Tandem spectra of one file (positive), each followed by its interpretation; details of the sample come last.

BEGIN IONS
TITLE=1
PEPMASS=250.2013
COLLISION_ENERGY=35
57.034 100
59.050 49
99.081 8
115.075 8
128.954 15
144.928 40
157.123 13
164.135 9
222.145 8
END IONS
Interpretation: C12H28NO4+; most likely C12H24O4 as [M+NH4]+. No structure assigned. The spectrum may be mixed. Observed at 463 s.
Ranked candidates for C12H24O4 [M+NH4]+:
- C=CCOCC(C)OCC(C)OCC(C)O, p=0.24
- 2-[2-(2-prop-2-enoxypropoxy)propoxy]propan-1-ol, C=CCOC(C)COC(C)COC(C)CO, p=0.10
- none of these, p=0.66
Peak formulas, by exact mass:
- m/z 157.123 C9H17O2+
- m/z 115.075 C6H11O2+
- m/z 99.081 C6H11O+
- m/z 59.050 C3H7O+
- m/z 57.034 C3H5O+

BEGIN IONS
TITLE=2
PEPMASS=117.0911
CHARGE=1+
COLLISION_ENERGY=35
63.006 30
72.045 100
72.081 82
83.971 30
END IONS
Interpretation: Ion formula C6H13O2+; adduct and structure open. Possibly formed in the source. Much of the strong signal is not assigned to this ion. Observed at 464 s.

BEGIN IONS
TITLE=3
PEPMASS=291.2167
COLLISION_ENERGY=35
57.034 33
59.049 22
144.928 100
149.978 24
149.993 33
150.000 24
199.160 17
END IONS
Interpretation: Ion formula probably C15H31O5+. This scan alone may not settle the call. Much of the strong signal is not assigned to this ion. Observed at 463 s.

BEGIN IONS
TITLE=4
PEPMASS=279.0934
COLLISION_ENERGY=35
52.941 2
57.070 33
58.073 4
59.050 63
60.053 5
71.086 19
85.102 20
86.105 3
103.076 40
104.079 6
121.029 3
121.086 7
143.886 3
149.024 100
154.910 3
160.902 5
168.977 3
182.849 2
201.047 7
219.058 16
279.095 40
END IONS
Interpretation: Ion formula probably C18H16OP+. The spectrum may be mixed. Observed at 468 s.

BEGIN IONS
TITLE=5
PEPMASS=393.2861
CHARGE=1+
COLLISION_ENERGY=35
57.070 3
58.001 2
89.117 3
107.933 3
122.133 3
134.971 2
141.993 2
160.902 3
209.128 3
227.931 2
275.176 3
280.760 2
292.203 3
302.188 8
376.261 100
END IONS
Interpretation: Tentatively CC(C)(C)C(=O)Nc1cc(NC(=O)C(C)(C)C)cc(NC(=O)C(C)(C)C)c1 or a related isomer (C21H33N3O3, [M+NH4]+). Likely class: Benzene and substituted derivatives. Observed at 467 s.
Ranked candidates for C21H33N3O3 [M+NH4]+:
- CC(C)(C)C(=O)Nc1cc(NC(=O)C(C)(C)C)cc(NC(=O)C(C)(C)C)c1, p=0.42
- none of these, p=0.58
Peak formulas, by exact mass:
- m/z 376.261 C21H34N3O3+

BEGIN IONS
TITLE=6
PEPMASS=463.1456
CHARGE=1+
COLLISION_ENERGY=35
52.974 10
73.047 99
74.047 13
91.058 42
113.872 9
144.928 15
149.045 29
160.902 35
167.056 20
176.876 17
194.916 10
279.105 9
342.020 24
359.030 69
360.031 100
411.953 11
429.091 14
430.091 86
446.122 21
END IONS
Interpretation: Likely siloxane background ion. Observed at 464 s.

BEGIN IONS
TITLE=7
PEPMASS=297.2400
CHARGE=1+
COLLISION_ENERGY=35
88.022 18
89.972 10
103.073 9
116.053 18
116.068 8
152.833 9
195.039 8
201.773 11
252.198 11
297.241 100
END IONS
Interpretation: Ion formula C16H34NaO3+; adduct and structure open. Another ion of the same compound would help confirm this. Observed at 465 s.

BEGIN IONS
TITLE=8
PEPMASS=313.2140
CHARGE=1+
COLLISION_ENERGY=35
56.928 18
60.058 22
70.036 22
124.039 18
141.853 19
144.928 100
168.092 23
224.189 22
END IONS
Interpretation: Ion formula C16H34KO3+; adduct and structure open. Another ion of the same compound would help confirm this. Much of the strong signal is not assigned to this ion. Observed at 464 s.

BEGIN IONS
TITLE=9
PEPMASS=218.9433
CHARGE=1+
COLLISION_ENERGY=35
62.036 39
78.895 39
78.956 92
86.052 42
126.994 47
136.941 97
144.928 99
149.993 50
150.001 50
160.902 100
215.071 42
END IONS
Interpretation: Likely inorganic or metal-containing ion. Observed at 466 s.

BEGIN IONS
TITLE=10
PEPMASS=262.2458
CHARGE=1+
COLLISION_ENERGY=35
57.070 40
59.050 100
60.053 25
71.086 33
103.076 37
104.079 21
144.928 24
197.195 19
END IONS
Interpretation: C15H33O3+; most likely C15H32O3 as [M+H]+. No structure assigned. Likely class: Organooxygen compounds. The selected precursor is its M+1 isotope peak. Observed at 467 s.

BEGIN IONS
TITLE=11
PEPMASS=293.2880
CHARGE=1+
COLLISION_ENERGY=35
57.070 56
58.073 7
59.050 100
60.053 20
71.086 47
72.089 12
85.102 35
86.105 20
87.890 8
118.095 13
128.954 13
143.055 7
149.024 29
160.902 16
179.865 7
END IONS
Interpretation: C16H38NO3+; most likely C16H34O3 as [M+NH4]+. No structure assigned. The selected precursor is its M+1 isotope peak. Observed at 466 s.

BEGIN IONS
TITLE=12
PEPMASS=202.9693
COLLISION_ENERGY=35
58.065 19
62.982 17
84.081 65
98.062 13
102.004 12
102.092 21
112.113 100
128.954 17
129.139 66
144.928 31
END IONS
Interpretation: Probably not a sample metabolite as such: salt cluster ion, C4H6O4Na2K+. This scan alone may not settle the call. The spectrum may be mixed. Observed at 464 s.

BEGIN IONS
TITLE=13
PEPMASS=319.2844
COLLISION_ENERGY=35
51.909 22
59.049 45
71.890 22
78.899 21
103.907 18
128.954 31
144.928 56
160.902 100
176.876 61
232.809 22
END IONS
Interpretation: Ion formula probably C18H39O4+. Another ion of the same compound would help confirm this. Much of the strong signal is not assigned to this ion. Observed at 463 s.

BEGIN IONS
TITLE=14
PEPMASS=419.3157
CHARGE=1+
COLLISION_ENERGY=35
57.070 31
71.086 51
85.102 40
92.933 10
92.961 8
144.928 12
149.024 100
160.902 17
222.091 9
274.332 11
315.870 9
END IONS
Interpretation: Ranked ion formulas (unconfirmed): C26H43O4+ (56% of fragment height). If right, neutral C26H42O4, [M+H]+. If C26H43O4+: fragment formulas: 149.024 C8H5O3+, 85.102 C6H13+, 71.086 C5H11+, 57.070 C4H9+. Observed at 464 s.

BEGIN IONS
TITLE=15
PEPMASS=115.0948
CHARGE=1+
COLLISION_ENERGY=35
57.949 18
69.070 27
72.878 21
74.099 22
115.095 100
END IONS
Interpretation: Ion formula C6H12NO+; adduct and structure open. The selected precursor is its M+1 isotope peak. The spectrum may be mixed. Observed at 468 s.

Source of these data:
Sample origin: Vibrio cholerae
MS platform: Thermo Fusion Orbitrap
Strain: N16961 background
Material: bacterial cells
Method: hilic pos
Run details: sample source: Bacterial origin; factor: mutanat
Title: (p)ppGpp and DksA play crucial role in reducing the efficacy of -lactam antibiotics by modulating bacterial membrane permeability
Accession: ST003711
